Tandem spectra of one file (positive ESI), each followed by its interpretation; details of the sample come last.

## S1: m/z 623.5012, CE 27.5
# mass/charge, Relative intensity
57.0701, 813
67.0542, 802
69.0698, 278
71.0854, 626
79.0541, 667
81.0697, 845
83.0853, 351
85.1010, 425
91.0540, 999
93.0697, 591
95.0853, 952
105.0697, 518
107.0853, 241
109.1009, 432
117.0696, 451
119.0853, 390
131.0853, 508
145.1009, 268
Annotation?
Tentative composition C41H67O4+.

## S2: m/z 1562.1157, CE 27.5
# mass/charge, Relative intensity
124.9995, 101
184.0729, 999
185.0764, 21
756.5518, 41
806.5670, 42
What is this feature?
Tentative composition C86H160N2NaO16P2+.

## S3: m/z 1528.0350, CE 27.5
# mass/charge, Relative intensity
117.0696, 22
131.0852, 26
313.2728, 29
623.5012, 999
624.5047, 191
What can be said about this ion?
Composition C86H149N2O16P2+; not identified further. This ion alone may not settle the call. Much of the strong signal is not assigned to this ion.

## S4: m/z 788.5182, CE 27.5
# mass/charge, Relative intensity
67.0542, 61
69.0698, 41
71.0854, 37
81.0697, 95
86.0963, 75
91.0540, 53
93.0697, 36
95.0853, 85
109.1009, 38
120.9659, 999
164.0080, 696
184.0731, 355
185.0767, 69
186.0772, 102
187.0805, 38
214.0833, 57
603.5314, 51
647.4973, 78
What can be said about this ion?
Tentative composition C43H76NNaO8P+.

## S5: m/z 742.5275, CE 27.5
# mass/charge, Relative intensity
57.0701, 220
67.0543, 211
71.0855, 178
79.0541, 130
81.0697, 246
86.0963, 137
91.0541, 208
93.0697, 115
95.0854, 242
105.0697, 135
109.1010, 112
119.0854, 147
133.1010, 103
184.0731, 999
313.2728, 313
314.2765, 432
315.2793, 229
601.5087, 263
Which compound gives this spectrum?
Neutral losses: C2H8NO4P to 601.5087. Tentative composition C41H75NO8P+. Class: Glycerophospholipids. The selected precursor is its M+2 isotope peak. Confidence 0.89.

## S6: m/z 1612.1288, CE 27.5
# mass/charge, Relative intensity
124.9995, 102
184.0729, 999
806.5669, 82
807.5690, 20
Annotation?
Likely the lipid PC 38:6 (C46H80NO8P, [2M+H]+). This ion alone may not settle the call. Confidence 0.87.

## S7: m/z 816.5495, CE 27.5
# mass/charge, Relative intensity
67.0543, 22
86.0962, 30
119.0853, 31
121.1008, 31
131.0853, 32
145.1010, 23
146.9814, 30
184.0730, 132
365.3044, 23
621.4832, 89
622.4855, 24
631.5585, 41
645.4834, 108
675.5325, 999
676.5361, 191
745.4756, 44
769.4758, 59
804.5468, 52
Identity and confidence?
Tentative composition C45H80NNaO8P+. Confidence 0.60.

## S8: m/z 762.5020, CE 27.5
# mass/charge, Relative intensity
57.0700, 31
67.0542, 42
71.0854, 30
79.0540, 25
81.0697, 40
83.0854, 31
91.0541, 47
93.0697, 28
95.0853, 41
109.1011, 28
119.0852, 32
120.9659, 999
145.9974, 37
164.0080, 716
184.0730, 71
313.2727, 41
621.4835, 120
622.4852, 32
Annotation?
Neutral losses: C2H8NO4P to 621.4835. Composition C41H74NNaO8P+; not identified further. Much of the strong signal is not assigned to this ion.

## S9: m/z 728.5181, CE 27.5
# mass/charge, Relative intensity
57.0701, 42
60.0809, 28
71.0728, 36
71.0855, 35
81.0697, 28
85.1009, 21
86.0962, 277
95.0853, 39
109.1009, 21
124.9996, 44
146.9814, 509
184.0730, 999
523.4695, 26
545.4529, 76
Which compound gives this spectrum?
Tentative composition C38H76NNaO8P+. Class: Glycerophospholipids. Confidence 0.87.

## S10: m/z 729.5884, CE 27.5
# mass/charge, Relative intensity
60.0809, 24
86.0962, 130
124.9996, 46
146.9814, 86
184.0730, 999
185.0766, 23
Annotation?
Ion C41H82N2O6P+, likely [M+H]+ of C41H81N2O6P; structure open. Class: Sphingolipids. Confidence 0.98.

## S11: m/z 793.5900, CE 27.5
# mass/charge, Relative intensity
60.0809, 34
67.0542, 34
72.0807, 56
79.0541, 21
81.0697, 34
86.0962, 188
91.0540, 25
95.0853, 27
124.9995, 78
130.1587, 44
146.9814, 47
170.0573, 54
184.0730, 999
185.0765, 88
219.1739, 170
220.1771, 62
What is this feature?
Tentatively the lipid PC O-38:6 (C46H82NO7P, [M+H]+). The selected precursor is its M+1 isotope peak. Confidence 0.62.

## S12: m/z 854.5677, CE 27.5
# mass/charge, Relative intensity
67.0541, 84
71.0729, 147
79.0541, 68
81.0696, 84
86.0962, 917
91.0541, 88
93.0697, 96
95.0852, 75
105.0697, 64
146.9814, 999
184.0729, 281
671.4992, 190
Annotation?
Tentatively the lipid PC 40:7 (C48H82NO8P, [M+Na]+). Confidence 0.59.

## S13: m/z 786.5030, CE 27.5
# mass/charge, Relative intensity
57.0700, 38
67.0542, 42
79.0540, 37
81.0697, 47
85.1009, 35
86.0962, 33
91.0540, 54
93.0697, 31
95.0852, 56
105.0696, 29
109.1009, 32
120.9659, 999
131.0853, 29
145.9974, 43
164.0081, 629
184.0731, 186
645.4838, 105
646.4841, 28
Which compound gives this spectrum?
Neutral losses: C2H8NO4P to 645.4838. Tentative composition C43H74NNaO8P+. Much of the strong signal is not assigned to this ion.

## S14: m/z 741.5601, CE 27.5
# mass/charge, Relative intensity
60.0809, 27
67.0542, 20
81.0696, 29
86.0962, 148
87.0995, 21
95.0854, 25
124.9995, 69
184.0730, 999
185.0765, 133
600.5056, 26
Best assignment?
Likely the lipid PC O-34:4 (C42H78NO7P, [M+H]+). The selected precursor is its M+1 isotope peak. Confidence 0.80.

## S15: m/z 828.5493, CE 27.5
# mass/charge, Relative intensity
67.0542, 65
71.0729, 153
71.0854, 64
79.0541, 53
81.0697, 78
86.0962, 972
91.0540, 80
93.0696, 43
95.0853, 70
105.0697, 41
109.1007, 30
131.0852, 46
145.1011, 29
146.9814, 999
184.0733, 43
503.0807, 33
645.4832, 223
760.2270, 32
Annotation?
Ion C46H80NNaO8P+, likely [M+Na]+ of C46H80NO8P; structure open. Class: Glycerophospholipids. Confidence 0.81.
